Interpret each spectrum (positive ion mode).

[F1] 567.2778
371.2157 <6>(C21H32NaO4+) 373.2252 <3> 391.1354 <3> 391.1811 <4> 391.2446 <100> 392.2492 <24> 393.2450 <4> 409.1840 <4> 485.1668 <3> 503.1665 <6> 504.1981 <3> 567.2779 <13>(precursor)
Call: C27H44NaO11+; most likely C27H44O11 as [M+Na]+. No structure assigned. Confidence 0.88. RT = 3.8 min

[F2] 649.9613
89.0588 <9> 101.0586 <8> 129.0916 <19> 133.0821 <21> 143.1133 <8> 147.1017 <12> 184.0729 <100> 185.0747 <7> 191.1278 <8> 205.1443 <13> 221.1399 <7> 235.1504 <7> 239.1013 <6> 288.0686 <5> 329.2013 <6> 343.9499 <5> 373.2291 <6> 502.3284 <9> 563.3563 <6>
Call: Low-mass fragments fit 129.0916 C7H13O2+, 89.0588 C4H9O2+. RT = 7.4 min

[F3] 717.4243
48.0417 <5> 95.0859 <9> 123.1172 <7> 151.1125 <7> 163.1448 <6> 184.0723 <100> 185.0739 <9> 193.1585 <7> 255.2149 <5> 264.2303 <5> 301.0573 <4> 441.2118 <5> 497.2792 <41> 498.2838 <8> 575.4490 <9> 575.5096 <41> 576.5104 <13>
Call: Low-mass fragments fit 123.1172 C9H15+, 95.0859 C7H11+. RT = 10.0 min

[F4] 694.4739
99.0822 <6> 101.0583 <8>(C5H9O2+) 103.0748 <5>(C5H11O2+) 115.0740 <6>(C6H11O2+) 118.0885 <5> 129.0937 <9> 133.0848 <16> 143.1030 <6> 145.0856 <5>(C7H13O3+) 147.1004 <9>(C7H15O3+) 157.1220 <8>(C9H17O2+) 177.1095 <11> 184.0738 <100> 185.0740 <11> 205.1432 <9>(C10H21O4+) 225.0413 <4> 235.1544 <5> 337.2069 <4> 338.2085 <5> 417.2515 <6>(C23H39NaO3P+) 478.3250 <7> 581.3838 <5>(C31H59NaO6P+)
Call: Ion formula probably C37H70NNaO7P+. Another ion of the same compound would help confirm this. Confidence 0.51. RT = 7.7 min

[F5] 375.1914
84.0768 <7> 126.0578 <6> 130.0843 <42>(C6H12NO2+) 131.0904 <7> 147.1126 <16>(C6H15N2O2+) 155.0852 <7>(C12H11+) 156.0988 <7>(C8H14NO2+) 201.0894 <16>(C13H13O2+) 229.0841 <100>(C14H13O3+) 230.0851 <23>
Call: Ion formula probably C20H27N2O5+. Confidence 0.72. RT = 2.7 min

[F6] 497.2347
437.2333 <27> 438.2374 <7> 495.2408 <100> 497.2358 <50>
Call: Ion formula C20H42KO11+; adduct and structure open. Another ion of the same compound would help confirm this. RT = 3.1 min

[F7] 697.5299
101.0557 <5> 129.0931 <7> 133.0856 <15> 146.9814 <25> 147.0982 <6> 161.1154 <5>(C8H17O3+) 171.0999 <5> 177.1210 <5>(C7H17N2O3+) 184.0742 <91>(C12H10NO+) 185.0778 <12> 319.2072 <5> 339.1643 <7> 339.2137 <6> 474.4579 <5> 492.4742 <4> 514.4628 <100> 515.4611 <27> 516.4780 <5> 638.4595 <51> 639.4528 <29> 640.4753 <4> 697.5314 <12>
Call: Ion formula probably C37H75N2NaO6P+. A better scan would help confirm this. Confidence 0.53. RT = 7.9 min

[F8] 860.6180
86.0971 <8>(C5H12N+) 146.9809 <7> 147.0458 <8> 184.0718 <100>(C5H15NO4P+) 185.0697 <6> 250.2541 <6> 262.2531 <86>(C18H32N+) 263.2597 <11> 264.2668 <22>(C18H34N+) 265.2740 <6> 267.9983 <7>(C10H7NO6P+) 280.2626 <16>(C18H34NO+) 283.9987 <17> 500.4821 <8>(C34H62NO+) 518.4962 <35> 519.4958 <17> 577.5269 <6> 603.5342 <11>(C39H71O4+) 674.5288 <6> 675.5382 <9> 843.5995 <8> 857.5831 <7>
Call: C50H87NO8P+; most likely C50H88NO9P as [M+H-H2O]+. No structure assigned. Confidence 0.76. RT = 8.9 min

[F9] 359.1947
153.0665 <4> 154.0739 <3> 170.0711 <11> 185.0946 <100>(C13H13O+) 186.0979 <14>
Call: Ion formula probably C20H27N2O4+. Confidence 0.66. RT = 3.8 min.
Possible structures for C20H26N2O4 [M+H]+ (probability): COc1ccc2cc(C(C)C(=O)NCCCCC(N)C(=O)O)ccc2c1 (0.10); something else (0.90)

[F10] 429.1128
140.0343 <7>(C6H6NO3+) 143.0208 <6> 155.0839 <11>(C12H11+) 169.1052 <7> 170.0710 <8> 171.1253 <5> 183.0784 <10> 184.0741 <7> 185.0954 <100>(C13H13O+) 186.0970 <20> 189.0076 <6> 217.0325 <9>(C6H11ClN2NaO3+) 225.0238 <6> 225.1711 <6> 229.0815 <7> 253.1955 <17> 257.0430 <6> 323.0817 <11>(C18H17ClNaO2+) 329.0656 <5> 347.0780 <6> 411.1755 <5> 429.1156 <28>(precursor)
Call: Tentatively Amlodipine metabolite M9, CCOC(=O)c1c(COCCN)nc(C)c(C(=O)OC)c1-c1ccccc1Cl (C20H23ClN2O5, [M+Na]+). Another ion of the same compound would help confirm this. Confidence 0.60. RT = 4.2 min

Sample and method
Organism or sample type: Homo sapiens
MS platform: maXis
Material: plasma
Dataset: S aureus infection biomarkers
Tags: GNPS, Metabolomics, plasma, human
Repository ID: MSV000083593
